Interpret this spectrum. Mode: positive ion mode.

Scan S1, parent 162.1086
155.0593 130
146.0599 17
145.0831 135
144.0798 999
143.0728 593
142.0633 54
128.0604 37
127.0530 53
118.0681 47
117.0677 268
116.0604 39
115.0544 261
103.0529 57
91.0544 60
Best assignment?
No annotation. RT 0.8 min.

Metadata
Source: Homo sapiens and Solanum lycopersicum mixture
MS platform: maXis
Extract: 70/30 methanol/water, SPE Oasis HLB
Material: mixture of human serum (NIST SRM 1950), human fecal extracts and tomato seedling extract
Serum percent: 0
Dataset: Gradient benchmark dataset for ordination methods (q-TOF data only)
